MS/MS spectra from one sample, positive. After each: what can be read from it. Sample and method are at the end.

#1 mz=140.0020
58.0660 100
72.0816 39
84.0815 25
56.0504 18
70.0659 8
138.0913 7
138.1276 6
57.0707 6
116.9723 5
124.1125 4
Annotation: No confident match or formula. The spectrum may be mixed. Retention 1.5 min. Energy setting: 30.

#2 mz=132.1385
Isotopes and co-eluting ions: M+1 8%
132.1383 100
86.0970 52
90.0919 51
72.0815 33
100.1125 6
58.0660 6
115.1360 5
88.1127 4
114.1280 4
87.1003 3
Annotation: Likely formula C7H17NO ([M+H]+, ion C7H18NO+). Likely class: Organonitrogen compounds. Confidence 0.79. Retention 2.5 min. Energy setting: 30.
Assigned peaks: 58.0660 = C3H8N+ | 72.0815 = C4H10N+ | 86.0970 = C5H12N+ | 88.1127 = C5H14N+ | 90.0919 = C4H12NO+ | 100.1125 = C6H14N+ | 114.1280 = C7H16N+ | 132.1383 = C7H18NO+ precursor
Candidates for C7H17NO [M+H]+, with the chance of each: N-methyl-N-propylpropan-1-amine oxide, CCC[N+](C)([O-])CCC (in silico) 0.13 | other 0.87

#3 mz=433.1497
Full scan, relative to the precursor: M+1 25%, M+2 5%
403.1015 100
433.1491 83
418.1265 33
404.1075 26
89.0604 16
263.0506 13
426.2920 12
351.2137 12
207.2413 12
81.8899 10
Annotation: Tentative composition C22H25O9+. Retention 2.2 min. Energy setting: 30.

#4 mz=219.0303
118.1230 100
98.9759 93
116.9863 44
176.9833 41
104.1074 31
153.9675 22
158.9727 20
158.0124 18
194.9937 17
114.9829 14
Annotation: Losses from the precursor: C3H6 to 176.9833. The spectrum may be mixed. Retention 1.6 min. Energy setting: 30.

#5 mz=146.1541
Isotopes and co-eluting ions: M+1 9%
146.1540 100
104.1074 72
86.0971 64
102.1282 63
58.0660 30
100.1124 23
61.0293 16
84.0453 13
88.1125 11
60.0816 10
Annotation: Likely formula C8H19NO ([M+H]+, ion C8H20NO+). Confidence 0.76. Retention 2.0 min. Energy setting: 30.
Assigned peaks: 58.0660 = C3H8N+ | 60.0816 = C3H10N+ | 86.0971 = C5H12N+ | 88.1125 = C5H14N+ | 100.1124 = C6H14N+ | 102.1282 = C6H16N+ | 104.1074 = C5H14NO+ | 146.1540 = C8H20NO+ precursor

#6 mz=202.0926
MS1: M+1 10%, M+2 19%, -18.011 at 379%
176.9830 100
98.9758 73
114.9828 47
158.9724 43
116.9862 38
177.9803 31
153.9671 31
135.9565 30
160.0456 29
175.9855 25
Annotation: Losses from the precursor: C3H6 to 160.0456. Retention 3.0 min. Energy setting: 30.

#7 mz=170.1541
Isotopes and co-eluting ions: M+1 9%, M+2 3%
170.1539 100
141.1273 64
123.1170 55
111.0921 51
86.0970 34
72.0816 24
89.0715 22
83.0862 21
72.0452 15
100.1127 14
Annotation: Likely formula C10H19NO ([M+H]+, ion C10H20NO+). Confidence 0.82. Retention 2.3 min. Energy setting: 30.
Assigned peaks: 72.0452 = C3H6NO+ | 72.0816 = C4H10N+ | 83.0862 = C6H11+ | 86.0970 = C5H12N+ | 100.1127 = C6H14N+ | 123.1170 = C9H15+ | 141.1273 = C9H17O+ | 170.1539 = C10H20NO+ precursor

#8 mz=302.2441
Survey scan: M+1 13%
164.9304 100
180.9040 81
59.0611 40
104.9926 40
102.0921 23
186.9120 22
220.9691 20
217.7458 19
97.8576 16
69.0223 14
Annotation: Low-mass fragments fit 102.0921 C5H12NO+, 59.0611 C2H7N2+. Retention 1.4 min. Energy setting: 30.

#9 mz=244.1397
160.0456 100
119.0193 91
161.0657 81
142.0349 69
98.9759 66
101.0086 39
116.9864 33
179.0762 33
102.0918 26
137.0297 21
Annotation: Not annotated. The spectrum may be mixed. Retention 1.9 min. Energy setting: 30.

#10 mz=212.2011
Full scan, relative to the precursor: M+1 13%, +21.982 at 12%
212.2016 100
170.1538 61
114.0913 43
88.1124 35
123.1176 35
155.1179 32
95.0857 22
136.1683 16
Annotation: Likely formula C13H25NO ([M+H]+, ion C13H26NO+). Confidence 0.84. Retention 2.5 min. Energy setting: 30.
Assigned peaks: 88.1124 = C5H14N+ | 95.0857 = C7H11+ | 114.0913 = C6H12NO+ | 123.1176 = C9H15+ | 170.1538 = C10H20NO+ | 212.2016 = C13H26NO+ precursor
Candidates for C13H25NO [M+H]+, with the chance of each: N-pentyloct-7-enamide, C=CCCCCCC(=O)NCCCCC 0.27 | other 0.73

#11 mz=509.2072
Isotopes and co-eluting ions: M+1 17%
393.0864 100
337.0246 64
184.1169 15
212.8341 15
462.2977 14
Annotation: Candidate ion formulas, none certain: C32H30FN2OS+ (score 0.33, explains 61%). Retention 2.4 min. Energy setting: 30.

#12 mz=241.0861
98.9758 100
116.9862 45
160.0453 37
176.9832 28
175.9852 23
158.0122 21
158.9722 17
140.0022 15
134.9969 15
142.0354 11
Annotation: No annotation. The spectrum may be mixed. Retention 2.0 min. Energy setting: 30.

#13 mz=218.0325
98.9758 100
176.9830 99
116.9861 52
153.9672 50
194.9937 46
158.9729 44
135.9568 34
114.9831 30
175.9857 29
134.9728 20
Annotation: Reads as inorganic or metal-containing ion. Confidence 0.80. The spectrum may be mixed. Retention 2.1 min. Energy setting: 30.

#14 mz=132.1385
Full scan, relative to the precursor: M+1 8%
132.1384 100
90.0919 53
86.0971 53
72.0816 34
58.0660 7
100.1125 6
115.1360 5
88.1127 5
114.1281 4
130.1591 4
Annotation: Likely formula C7H17NO ([M+H]+, ion C7H18NO+). Likely class: Organonitrogen compounds. Confidence 0.79. Retention 1.7 min. Energy setting: 30.
Assigned peaks: 58.0660 = C3H8N+ | 72.0816 = C4H10N+ | 86.0971 = C5H12N+ | 88.1127 = C5H14N+ | 90.0919 = C4H12NO+ | 100.1125 = C6H14N+ | 114.1281 = C7H16N+ | 132.1384 = C7H18NO+ precursor
Candidates for C7H17NO [M+H]+, with the chance of each: N-methyl-N-propylpropan-1-amine oxide, CCC[N+](C)([O-])CCC (in silico) 0.13 | other 0.87

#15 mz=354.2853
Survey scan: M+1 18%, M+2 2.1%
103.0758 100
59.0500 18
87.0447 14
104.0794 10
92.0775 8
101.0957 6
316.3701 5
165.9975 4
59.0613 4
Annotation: Likely formula C17H36O6 ([M+NH4]+, ion C17H40NO6+). Likely class: Organooxygen compounds. This scan alone may not settle the call. Confidence 0.88. Retention 1.9 min. Energy setting: 30.
Assigned peaks: 59.0500 = C3H7O+ | 87.0447 = C4H7O2+ | 101.0957 = C6H13O+ | 103.0758 = C5H11O2+
Candidates for C17H36O6 [M+NH4]+, with the chance of each: CCCCOCCOCCOCOCCOCCOCCCC 0.38 | other 0.62

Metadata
Species: Homo sapiens
Mass spectrometer: Thermo Q Exactive Orbitrap
Material: cultured cells
Genotype: IFITM3 overexpression
Strain: THP1
Sample metadata: chromatography: Reversed phase; ACQUITY UPLC HSS T3 (150 x 2.1mm,1.8um); group: THP1 Oe-IFITM3
Dataset: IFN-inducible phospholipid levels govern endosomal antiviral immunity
